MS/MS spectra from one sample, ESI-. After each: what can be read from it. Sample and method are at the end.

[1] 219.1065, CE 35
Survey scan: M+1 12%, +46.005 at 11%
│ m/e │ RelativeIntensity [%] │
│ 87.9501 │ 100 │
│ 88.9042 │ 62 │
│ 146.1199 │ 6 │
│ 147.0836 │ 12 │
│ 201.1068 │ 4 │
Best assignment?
Ion formula probably C9H16NO5-. What was isolated is the M+1 isotope of that ion. Eluted at 1798 s.

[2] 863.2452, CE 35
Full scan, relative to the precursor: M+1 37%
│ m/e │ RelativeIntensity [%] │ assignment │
│ 431.2292 │ 100 │ C21H35O9- │
Best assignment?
Ion formula probably C36H47O24-. This scan alone may not settle the call. (p = 0.83). Eluted at 1805 s.

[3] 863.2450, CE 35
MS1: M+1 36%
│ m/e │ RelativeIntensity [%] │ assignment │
│ 431.1928 │ 100 │ C20H31O10- │
Identity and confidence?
Ion formula probably C36H47O24-. This scan alone may not settle the call. (p = 0.83). Eluted at 1806 s.

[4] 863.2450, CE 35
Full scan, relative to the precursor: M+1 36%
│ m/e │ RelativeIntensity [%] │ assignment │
│ 431.1906 │ 100 │ C20H31O10- │
│ 432.2335 │ 5 │  │
Identity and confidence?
Ion formula probably C36H47O24-. This scan alone may not settle the call. (p = 0.83). Eluted at 1807 s.

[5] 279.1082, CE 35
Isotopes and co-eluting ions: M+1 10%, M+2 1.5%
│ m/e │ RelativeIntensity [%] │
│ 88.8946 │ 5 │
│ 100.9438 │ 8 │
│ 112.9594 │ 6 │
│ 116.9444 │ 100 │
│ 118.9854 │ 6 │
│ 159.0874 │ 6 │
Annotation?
Ion formula probably C11H19O8-. This scan alone may not settle the call. Much of the strong signal is not assigned to this ion. Eluted at 1813 s.

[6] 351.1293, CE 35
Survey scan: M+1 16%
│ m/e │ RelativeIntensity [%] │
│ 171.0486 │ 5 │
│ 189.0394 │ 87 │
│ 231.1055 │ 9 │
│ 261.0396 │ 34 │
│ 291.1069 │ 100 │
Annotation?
Composition C14H23O10-; not identified further. This scan alone may not settle the call. Eluted at 1816 s.

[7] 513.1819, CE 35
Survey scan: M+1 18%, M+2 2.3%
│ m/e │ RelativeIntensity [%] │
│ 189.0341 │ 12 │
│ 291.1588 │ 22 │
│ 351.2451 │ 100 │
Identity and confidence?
Composition C20H33O15-; not identified further. This scan alone may not settle the call. Much of the strong signal is not assigned to this ion. Eluted at 1830 s.

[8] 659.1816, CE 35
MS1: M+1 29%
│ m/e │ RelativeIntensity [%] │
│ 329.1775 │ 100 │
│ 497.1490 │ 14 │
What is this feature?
Ion formula probably C28H35O18-. Eluted at 1832 s.

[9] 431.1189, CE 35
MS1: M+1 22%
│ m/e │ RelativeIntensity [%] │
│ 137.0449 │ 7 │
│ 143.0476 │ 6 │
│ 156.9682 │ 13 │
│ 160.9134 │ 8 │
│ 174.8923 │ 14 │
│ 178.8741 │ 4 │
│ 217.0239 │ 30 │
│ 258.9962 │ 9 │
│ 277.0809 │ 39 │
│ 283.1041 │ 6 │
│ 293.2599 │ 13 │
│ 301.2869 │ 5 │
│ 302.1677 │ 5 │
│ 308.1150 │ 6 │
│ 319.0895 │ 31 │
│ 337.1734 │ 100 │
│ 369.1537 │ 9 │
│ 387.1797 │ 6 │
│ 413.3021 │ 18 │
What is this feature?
Composition C18H23O12-; not identified further. This scan alone may not settle the call. Much of the strong signal is not assigned to this ion. Eluted at 1840 s.

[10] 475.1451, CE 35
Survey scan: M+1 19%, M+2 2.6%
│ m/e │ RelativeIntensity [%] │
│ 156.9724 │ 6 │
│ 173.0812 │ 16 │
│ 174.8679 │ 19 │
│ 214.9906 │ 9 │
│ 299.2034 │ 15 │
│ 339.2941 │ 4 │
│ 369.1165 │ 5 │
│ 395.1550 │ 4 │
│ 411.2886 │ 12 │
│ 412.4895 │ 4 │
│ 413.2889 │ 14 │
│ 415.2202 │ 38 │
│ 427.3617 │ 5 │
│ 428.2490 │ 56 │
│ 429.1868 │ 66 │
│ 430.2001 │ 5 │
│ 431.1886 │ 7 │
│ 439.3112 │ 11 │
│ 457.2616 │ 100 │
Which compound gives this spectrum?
Ion formula probably C20H27O13-. This scan alone may not settle the call. Much of the strong signal is not assigned to this ion. Eluted at 1841 s.

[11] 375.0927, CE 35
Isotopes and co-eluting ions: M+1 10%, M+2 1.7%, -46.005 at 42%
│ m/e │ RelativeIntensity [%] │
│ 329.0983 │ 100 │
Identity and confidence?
Ion formula probably C15H19O11-. This scan alone may not settle the call. Much of the strong signal is not assigned to this ion. Eluted at 1851 s.

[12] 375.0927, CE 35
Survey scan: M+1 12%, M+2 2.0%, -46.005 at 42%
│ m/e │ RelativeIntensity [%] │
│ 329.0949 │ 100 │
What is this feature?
Ion formula probably C15H19O11-. This scan alone may not settle the call. Much of the strong signal is not assigned to this ion. Eluted at 1853 s.

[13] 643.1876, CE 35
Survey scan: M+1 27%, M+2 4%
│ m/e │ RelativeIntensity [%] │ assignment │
│ 308.1244 │ 8 │  │
│ 309.1462 │ 4 │  │
│ 313.0732 │ 20 │ C17H13O6- │
│ 329.1334 │ 100 │ C26H17- │
│ 625.4957 │ 4 │  │
What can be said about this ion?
Ion formula probably C28H35O17-. (p = 0.52). Eluted at 1862 s.

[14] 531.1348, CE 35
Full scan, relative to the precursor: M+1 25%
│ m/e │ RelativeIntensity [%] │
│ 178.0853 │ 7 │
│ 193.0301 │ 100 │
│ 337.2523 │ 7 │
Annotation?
Ranked ion formulas (unconfirmed): C22H27O15- (43% of fragment height). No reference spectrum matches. Eluted at 1884 s.

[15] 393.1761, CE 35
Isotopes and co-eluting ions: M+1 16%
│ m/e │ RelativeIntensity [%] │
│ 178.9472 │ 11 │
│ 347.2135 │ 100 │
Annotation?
Ion formula probably C17H29O10-. This scan alone may not settle the call. Much of the strong signal is not assigned to this ion. Eluted at 1899 s.

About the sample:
Listed for the study as a whole: Petroselinum crispum, blank sample
MS platform: LTQ-FT (Thermo Fisher Scientific)
Sample metadata: tissue: root; organism: Petroselinum crispum; treatment: cultivation shelf grown, 34S labeled
Study: LC-MS analysis of parsley
Repository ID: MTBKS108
